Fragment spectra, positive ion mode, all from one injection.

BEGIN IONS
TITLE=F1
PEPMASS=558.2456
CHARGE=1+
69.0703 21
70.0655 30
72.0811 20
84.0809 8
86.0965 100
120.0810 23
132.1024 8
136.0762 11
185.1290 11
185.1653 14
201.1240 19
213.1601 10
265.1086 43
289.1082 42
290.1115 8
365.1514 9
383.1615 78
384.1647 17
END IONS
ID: Low-mass fragments fit 136.0762 C8H10NO+, 132.1024 C6H14NO2+, 120.0810 C8H10N+, 86.0965 C5H12N+, 84.0809 C5H10N+, 72.0811 C4H10N+, 70.0655 C4H8N+, 69.0703 C5H9+. Often a marker: 120.0810 (phenylalanine immonium), 86.0965 (leucine or isoleucine immonium), 70.0655 (proline immonium); isomers are possible. tR 2.9 min.

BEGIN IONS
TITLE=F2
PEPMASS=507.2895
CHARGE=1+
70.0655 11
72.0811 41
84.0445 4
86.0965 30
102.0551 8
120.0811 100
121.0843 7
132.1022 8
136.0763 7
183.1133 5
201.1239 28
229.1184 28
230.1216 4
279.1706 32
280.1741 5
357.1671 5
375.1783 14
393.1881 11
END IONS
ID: Formula candidates: C27H43N2O5S+, score 0.18. Low-mass fragments fit 136.0763 C8H10NO+, 132.1022 C6H14NO2+, 120.0811 C8H10N+, 102.0551 C4H8NO2+, 86.0965 C5H12N+, 72.0811 C4H10N+, 70.0655 C4H8N+. Often a marker: 120.0811 (phenylalanine immonium), 86.0965 (leucine or isoleucine immonium); isomers are possible. tR 3.0 min.

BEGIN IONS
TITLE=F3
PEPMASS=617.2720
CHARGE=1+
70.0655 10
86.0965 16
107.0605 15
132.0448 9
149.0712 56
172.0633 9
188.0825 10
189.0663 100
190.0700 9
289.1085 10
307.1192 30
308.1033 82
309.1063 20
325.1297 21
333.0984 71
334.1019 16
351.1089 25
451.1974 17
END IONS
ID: Low-mass fragments fit 107.0605 C6H7N2+, 86.0965 C5H12N+, 70.0655 C4H8N+. Often a marker: 86.0965 (leucine or isoleucine immonium); isomers are possible. tR 3.0 min.

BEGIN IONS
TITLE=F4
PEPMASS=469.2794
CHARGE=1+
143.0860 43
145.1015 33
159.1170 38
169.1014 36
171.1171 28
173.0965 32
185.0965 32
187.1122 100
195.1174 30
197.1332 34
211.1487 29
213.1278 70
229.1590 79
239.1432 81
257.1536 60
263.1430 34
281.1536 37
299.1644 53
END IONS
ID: Low-mass fragments fit 171.1171 C13H15+, 169.1014 C13H13+, 159.1170 C12H15+, 145.1015 C11H13+, 143.0860 C11H11+. tR 3.0 min.

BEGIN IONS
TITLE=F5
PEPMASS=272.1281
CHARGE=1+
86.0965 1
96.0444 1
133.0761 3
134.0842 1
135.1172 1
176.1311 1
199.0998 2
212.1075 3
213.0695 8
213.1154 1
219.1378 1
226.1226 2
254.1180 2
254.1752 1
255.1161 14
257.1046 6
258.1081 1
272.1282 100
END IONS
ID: Ion C16H18NO3+, likely [M+H]+ of C16H17NO3; structure open. tR 3.7 min.

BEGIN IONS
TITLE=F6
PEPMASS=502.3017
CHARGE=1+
145.1014 41 C11H13+
169.1013 44 C13H13+
171.0806 20 C12H11O+
185.0965 29 C13H13O+
187.1121 78 C13H15O+
195.1173 23 C15H15+
209.1329 33 C16H17+
211.1121 33 C15H15O+
227.1431 84 C16H19O+
233.1324 20 C18H17+
237.1275 54 C17H17O+
255.1380 45 C17H19O2+
257.1173 40 C16H17O3+
279.1381 54
297.1486 100
298.1520 20
315.1591 61
333.1698 59
END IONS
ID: Ion C25H44NO9+, likely [M+NH4]+ of C25H40O9; structure open. tR 3.1 min.

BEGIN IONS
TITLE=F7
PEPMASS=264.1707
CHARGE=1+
119.0606 100 C7H7N2+
120.0640 7
136.0874 2
180.0770 45 C8H10N3O2+ (C6H12 lost)
181.0805 4
264.1707 34 C14H22N3O2+ (precursor)
END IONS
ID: Best ion formula, uncertain: C14H22N3O2+. tR 3.4 min.
Possible structures for C14H21N3O2 [M+H]+ (probability): hexyl N-[amino-(4-aminophenyl)methylidene]carbamate, CCCCCCOC(=O)N=C(N)c1ccc(N)cc1: 40% | something else: 60%

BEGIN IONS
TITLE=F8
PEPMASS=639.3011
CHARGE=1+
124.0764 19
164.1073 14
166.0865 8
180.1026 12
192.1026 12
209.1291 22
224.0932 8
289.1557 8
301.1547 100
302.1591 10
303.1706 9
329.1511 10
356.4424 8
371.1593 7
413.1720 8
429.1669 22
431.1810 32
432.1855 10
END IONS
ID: Low-mass fragments fit 166.0865 C9H12NO2+, 164.1073 C10H14NO+, 124.0764 C7H10NO+. tR 4.0 min.

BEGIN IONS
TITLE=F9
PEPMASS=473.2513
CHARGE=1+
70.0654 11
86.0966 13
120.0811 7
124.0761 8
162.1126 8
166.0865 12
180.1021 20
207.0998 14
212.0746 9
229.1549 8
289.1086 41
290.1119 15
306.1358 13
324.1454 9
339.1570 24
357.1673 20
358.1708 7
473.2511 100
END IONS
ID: Low-mass fragments fit 166.0865 C9H12NO2+, 162.1126 C7H16NO3+, 124.0761 C7H10NO+, 120.0811 C8H10N+, 86.0966 C5H12N+, 70.0654 C4H8N+. Often a marker: 120.0811 (phenylalanine immonium), 86.0966 (leucine or isoleucine immonium), 70.0654 (proline immonium); isomers are possible. tR 3.4 min.

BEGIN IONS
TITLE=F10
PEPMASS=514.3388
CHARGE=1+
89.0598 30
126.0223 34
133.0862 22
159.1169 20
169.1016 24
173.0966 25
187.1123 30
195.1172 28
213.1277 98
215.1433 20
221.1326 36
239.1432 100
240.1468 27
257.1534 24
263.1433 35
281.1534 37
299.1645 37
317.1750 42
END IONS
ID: Low-mass fragments fit 169.1016 C13H13+, 159.1169 C12H15+, 133.0862 C6H13O3+, 89.0598 C4H9O2+. Often a marker: 133.0862 (polyethylene glycol unit), 89.0598 (polyethylene glycol unit); isomers are possible. tR 3.3 min.

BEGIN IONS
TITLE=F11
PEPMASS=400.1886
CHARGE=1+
70.0655 11 C4H8N+
71.0858 6 C5H11+
86.0966 13 C5H12N+
148.0872 41 C8H10N3+
166.0864 21
172.0632 14 C10H8N2O+•
264.1006 9
265.1086 100 C15H13N4O+
266.1118 15
276.0864 10
276.1345 50
289.1084 85 C17H13N4O+
290.1122 20
307.1186 8
365.1515 13 C22H17N6+ (H2O + NH3 lost)
383.1615 32 C22H19N6O+ (NH3 lost)
384.1656 8
400.1881 74 C22H22N7O+ (precursor)
END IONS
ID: Tentatively Cn1c(CNc2ccc(C(=N)N)cc2)nc2cc(C(=O)Nc3ccccn3)ccc21 (C22H21N7O, [M+H]+). Likely class: Benzimidazoles. tR 3.3 min.
Possible structures (probability): Cn1c(CNc2ccc(C(=N)N)cc2)nc2cc(C(=O)Nc3ccccn3)ccc21 as [M+H]+: 53% | Cn1c(CNc2ccc(C#N)cc2)nc2cc(C(=O)Nc3ccccn3)ccc21 as [M+NH4]+: 11% | something else: 36%

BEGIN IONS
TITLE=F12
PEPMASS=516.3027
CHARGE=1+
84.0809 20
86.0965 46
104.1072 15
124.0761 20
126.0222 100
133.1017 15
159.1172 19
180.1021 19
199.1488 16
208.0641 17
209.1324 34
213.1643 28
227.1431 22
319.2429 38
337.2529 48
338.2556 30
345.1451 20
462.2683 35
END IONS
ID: Low-mass fragments fit 159.1172 C12H15+, 133.1017 C10H13+, 124.0761 C7H10NO+, 104.1072 C5H14NO+, 86.0965 C5H12N+, 84.0809 C5H10N+. Often a marker: 104.1072 (choline), 86.0965 (leucine or isoleucine immonium), 84.0809 (lysine or pipecolate immonium); isomers are possible. tR 3.3 min.

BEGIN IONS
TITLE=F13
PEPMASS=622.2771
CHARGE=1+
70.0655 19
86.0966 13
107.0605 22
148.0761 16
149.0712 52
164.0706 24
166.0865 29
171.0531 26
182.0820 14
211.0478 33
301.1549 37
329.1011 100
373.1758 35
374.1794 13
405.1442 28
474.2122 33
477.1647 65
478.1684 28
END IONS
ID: Low-mass fragments fit 166.0865 C9H12NO2+, 107.0605 C6H7N2+, 86.0966 C5H12N+, 70.0655 C4H8N+. Often a marker: 70.0655 (proline immonium); isomers are possible. tR 3.5 min.

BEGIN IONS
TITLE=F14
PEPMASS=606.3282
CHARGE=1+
86.0965 13 C5H12N+
97.0329 5
120.0811 8 C8H10N+
124.0760 14 C7H10NO+
132.8891 6
166.0864 23 C9H12NO2+
180.1022 100 C10H14NO2+
257.1290 9 C15H17N2O2+
258.2393 6
275.1754 8 C16H23N2O2+
287.1384 7
301.1549 51 C17H21N2O3+
303.1717 29 C17H23N2O3+
358.1755 40
359.1617 7 C19H23N2O5+
359.1830 21
425.7494 7
580.1198 7
END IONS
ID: Best ion formula, uncertain: C33H44N5O6+. tR 3.5 min.
Possible structures for C33H43N5O6 [M+H]+ (probability): C=CC1=C(C)C(Cc2[nH]c(CC34NN3C(C=C3NC(=O)C(C)C3CC)C(C)=C4CCC(=O)O)c(CCC(=O)O)c2C)NC1=O: 10% | C=CC1=C(C)C(Cc2[nH]c(CC34NC(C=C5NC(=O)C(C)C5CC)=C(C)C3(CCC(=O)O)N4)c(CCC(=O)O)c2C)NC1=O: 5% | something else: 85%

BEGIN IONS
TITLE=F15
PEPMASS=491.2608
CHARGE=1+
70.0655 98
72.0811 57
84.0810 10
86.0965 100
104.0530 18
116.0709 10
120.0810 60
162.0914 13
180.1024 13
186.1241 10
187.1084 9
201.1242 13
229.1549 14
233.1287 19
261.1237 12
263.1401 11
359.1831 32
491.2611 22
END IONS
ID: Formula candidates: C23H43N2O5S2+, score 0.14. Low-mass fragments fit 120.0810 C8H10N+, 116.0709 C5H10NO2+, 86.0965 C5H12N+, 84.0810 C5H10N+, 72.0811 C4H10N+, 70.0655 C4H8N+. Often a marker: 120.0810 (phenylalanine immonium), 86.0965 (leucine or isoleucine immonium), 70.0655 (proline immonium); isomers are possible. tR 3.0 min.

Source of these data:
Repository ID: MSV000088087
